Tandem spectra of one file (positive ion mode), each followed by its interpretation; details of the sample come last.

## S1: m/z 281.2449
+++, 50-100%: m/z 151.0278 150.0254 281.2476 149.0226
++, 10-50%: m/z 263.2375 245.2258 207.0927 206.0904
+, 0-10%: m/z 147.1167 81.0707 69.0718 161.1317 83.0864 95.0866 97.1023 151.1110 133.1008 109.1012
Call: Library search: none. No formula scored well. Low-mass fragments fit 81.0707 C6H9+. tR 168 s.

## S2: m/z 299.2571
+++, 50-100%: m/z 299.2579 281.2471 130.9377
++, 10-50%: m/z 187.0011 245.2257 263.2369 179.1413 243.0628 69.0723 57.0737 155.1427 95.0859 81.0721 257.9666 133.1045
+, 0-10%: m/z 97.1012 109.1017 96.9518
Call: Tentative composition C18H35O3+. A better scan would help confirm this. tR 173 s.

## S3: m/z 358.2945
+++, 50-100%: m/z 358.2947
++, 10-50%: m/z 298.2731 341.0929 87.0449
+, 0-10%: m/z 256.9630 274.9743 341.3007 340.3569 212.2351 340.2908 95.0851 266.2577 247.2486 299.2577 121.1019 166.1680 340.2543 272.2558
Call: Tentative composition C20H40NO4+. Another ion of the same compound would help confirm this. tR 174 s.

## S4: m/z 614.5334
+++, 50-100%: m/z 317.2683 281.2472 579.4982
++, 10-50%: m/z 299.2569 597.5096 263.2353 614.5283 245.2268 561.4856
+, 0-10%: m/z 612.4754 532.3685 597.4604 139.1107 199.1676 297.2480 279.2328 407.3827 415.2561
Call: Likely formula C36H68O6 ([M+NH4]+, ion C36H72NO6+). (p = 0.89). tR 175 s.
Peak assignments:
- m/z 614.5283 precursor
- m/z 597.5096 C36H69O6+ loss of NH3
- m/z 579.4982 C36H67O5+ loss of H2O + NH3
- m/z 561.4856 C36H65O4+ loss of 2 H2O + NH3
- m/z 317.2683 C18H37O4+
- m/z 299.2569 C18H35O3+
- m/z 281.2472 C18H33O2+
- m/z 263.2353 C18H31O+
- m/z 245.2268 C18H29+

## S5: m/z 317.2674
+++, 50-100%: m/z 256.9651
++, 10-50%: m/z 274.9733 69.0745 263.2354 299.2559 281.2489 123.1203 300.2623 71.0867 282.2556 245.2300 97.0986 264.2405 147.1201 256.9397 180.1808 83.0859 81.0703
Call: Tentative composition C18H37O4+. tR 176 s.

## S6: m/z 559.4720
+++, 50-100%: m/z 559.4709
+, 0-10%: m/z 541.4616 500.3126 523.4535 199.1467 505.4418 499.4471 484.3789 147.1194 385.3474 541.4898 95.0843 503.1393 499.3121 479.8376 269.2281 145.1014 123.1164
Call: Tentative composition C36H63O4+. tR 177 s.

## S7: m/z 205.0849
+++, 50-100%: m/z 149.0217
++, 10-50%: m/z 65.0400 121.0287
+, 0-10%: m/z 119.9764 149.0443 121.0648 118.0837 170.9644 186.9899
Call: Tentative composition C12H13O3+. A better scan would help confirm this. Much of the strong signal is not assigned to this ion. tR 178 s.

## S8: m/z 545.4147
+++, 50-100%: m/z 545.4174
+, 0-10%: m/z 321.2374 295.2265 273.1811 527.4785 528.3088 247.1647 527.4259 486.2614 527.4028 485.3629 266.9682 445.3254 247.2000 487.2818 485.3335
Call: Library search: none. Candidate ion formulas, none certain: C29H57N2O7+ (score 0.36, explains 60%). Losses from the precursor: H2O to 527.4028. tR 180 s.

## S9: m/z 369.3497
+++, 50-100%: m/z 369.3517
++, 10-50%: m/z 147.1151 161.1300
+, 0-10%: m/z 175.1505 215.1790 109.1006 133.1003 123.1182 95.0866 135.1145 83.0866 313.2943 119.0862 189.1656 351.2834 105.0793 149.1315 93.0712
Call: Tentative composition C27H45+. A better scan would help confirm this. tR 181 s.

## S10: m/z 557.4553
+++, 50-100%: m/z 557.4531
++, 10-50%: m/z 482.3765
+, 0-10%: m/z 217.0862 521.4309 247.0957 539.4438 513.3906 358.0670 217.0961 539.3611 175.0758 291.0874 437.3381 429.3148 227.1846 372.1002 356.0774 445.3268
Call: Tentative composition C36H61O4+. (p = 0.54). tR 182 s.
Peak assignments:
- m/z 557.4531 precursor
- m/z 539.4438 C36H59O3+ loss of H2O
- m/z 521.4309 C36H57O2+ loss of 2 H2O
- m/z 513.3906 C33H53O4+ loss of C3H8
- m/z 482.3765 C32H50O3+•
- m/z 247.0957 C14H15O4+
- m/z 217.0862 C13H13O3+
- m/z 175.0758 C11H11O2+

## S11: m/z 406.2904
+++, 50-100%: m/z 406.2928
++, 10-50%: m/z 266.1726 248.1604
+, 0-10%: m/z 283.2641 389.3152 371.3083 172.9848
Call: Tentative composition C22H41NNaO4+. (p = 0.69). tR 184 s.
Peak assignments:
- m/z 406.2928 precursor
- m/z 283.2641 C18H35O2+
- m/z 266.1726 C13H25NNaO3+
- m/z 248.1604 C13H23NNaO2+

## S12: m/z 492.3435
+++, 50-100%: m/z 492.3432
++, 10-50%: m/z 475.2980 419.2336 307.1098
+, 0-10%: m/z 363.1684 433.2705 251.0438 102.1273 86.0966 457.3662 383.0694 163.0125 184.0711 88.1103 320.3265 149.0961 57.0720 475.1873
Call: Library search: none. No formula scored well. Losses from the precursor: C3H9N to 433.2705. Low-mass fragments fit 102.1273 C6H16N+, 86.0966 C5H12N+. tR 185 s.

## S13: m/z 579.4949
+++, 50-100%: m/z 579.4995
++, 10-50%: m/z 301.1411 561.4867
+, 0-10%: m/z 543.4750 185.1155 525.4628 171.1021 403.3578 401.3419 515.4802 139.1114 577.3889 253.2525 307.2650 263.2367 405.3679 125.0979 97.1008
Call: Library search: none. Candidate ion formulas, none certain: C36H67O5+ (score 0.79, explains 69%); C34H68NaO5+ (score 0.16, explains 73%). If C36H67O5+: assigned ions: 561.4867 C36H65O4+, 543.4750 C36H63O3+, 525.4628 C36H61O2+, 515.4802 C35H63O2+, 403.3578 C27H47O2+, 263.2367 C18H31O+, 253.2525 C17H33O+, 171.1021 C9H15O3+, 139.1114 C9H15O+. Losses from the precursor: 2 H2O to 543.4750. tR 188 s.

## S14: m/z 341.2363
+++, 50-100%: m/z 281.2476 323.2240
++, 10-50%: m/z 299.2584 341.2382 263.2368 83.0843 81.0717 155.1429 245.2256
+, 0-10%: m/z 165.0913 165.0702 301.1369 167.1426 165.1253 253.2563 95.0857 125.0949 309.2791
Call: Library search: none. No formula scored well. Losses from the precursor: H2O to 323.2240. Low-mass fragments fit 95.0857 C7H11+, 83.0843 C6H11+. tR 191 s.

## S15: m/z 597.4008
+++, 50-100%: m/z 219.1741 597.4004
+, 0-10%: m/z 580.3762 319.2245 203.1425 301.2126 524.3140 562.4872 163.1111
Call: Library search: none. Candidate ion formulas, none certain: C34H53N4O5+ (score 0.34, explains 94%). tR 198 s.

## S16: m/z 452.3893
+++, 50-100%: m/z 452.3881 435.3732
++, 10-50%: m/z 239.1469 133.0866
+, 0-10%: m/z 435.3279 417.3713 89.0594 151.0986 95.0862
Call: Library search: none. No formula scored well. Low-mass fragments fit 133.0866 C6H13O3+, 95.0862 C7H11+, 89.0594 C4H9O2+. Commonly read as 133.0866 (polyethylene glycol unit), though other structures fit. tR 204 s.

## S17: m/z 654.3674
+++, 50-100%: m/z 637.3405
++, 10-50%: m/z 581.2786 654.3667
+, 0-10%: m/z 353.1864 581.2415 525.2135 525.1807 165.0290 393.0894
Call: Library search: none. Candidate ion formulas, none certain: C43H48N3O3+ (score 0.16, explains 81%). Losses from the precursor: NH3 to 637.3405. tR 205 s.

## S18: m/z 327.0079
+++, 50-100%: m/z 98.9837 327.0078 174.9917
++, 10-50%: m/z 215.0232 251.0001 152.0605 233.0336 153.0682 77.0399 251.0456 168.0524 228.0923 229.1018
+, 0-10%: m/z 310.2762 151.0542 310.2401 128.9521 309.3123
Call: Tentatively Tris(1-chloro-2-propyl)phosphate, CC(CCl)OP(=O)(OC(C)CCl)OC(C)CCl or a related isomer (C9H18Cl3O4P, [M+H]+). tR 210 s.

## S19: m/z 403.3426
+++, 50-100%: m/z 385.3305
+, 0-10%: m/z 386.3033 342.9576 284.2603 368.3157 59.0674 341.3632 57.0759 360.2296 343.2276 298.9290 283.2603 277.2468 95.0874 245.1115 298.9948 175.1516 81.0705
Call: Tentative composition C23H47O5+. (p = 0.50). tR 211 s.
Peak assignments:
- m/z 385.3305 C23H45O4+ loss of H2O
Ranked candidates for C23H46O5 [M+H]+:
- [2-hydroxy-3-(2-hydroxyethoxy)propyl] octadecanoate, CCCCCCCCCCCCCCCCCC(=O)OCC(O)COCCO: 0.23
- 1,3-bis(1-hydroxydecoxy)propan-2-one, CCCCCCCCCC(O)OCC(=O)COC(O)CCCCCCCCC: 0.03
- not listed: 0.74

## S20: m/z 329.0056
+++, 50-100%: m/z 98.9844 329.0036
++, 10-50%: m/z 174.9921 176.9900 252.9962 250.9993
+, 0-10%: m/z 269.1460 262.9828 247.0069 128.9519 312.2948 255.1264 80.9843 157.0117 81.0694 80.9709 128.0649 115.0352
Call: Tentative composition C9H19Cl3O4P+. The selected precursor is its M+2 isotope peak. tR 218 s.

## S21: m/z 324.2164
+++, 50-100%: m/z 149.0227 324.2197
++, 10-50%: m/z 279.1591 205.0863 242.2473 307.2103
+, 0-10%: m/z 289.2043 115.0775 242.2627 57.0746 146.0624 87.0454 95.0852 113.0574 289.2577 264.0849 263.9840
Call: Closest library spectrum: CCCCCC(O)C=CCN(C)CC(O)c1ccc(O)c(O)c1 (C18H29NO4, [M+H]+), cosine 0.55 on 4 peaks; too weak to name it. Candidate ion formulas, none certain: C18H30NO4+ (score 0.60, explains 42%). If C18H30NO4+: assigned ions: 279.1591 C16H23O4+, 149.0227 C8H5O3+. Losses from the precursor: C2H7N to 279.1591. tR 222 s.

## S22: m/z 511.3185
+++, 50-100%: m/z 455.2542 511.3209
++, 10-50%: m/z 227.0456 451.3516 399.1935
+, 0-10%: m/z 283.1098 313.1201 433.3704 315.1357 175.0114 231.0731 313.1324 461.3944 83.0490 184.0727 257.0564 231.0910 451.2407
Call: Tentative composition C28H48O6P+. Another ion of the same compound would help confirm this. (p = 0.58). tR 230 s.
Peak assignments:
- m/z 511.3209 precursor
- m/z 455.2542 C24H40O6P+ loss of C4H8
- m/z 399.1935 C20H32O6P+
- m/z 313.1201 C15H22O5P+
- m/z 283.1098 C14H20O4P+
- m/z 227.0456 C10H12O4P+

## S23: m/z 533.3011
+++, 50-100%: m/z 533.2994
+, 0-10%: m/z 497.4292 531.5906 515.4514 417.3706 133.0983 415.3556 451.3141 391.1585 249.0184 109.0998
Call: Tentative composition C28H47NaO6P+. Another ion of the same compound would help confirm this. tR 230 s.

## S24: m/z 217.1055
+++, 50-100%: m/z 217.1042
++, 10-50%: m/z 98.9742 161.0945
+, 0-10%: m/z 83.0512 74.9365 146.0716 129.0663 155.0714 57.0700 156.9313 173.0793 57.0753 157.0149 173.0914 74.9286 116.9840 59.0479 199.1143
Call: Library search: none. No formula scored well. Low-mass fragments fit 173.0914 C7H13N2O3+, 57.0700 C4H9+. tR 232 s.

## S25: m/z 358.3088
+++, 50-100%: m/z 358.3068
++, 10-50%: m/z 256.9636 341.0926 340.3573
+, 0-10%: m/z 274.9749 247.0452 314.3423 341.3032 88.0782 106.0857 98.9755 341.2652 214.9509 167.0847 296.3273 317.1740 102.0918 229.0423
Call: Composition C22H41NNaO+; not identified further. Another ion of the same compound would help confirm this. tR 233 s.

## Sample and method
Run type: pooled QC
Method: QTOF positive mode
Study: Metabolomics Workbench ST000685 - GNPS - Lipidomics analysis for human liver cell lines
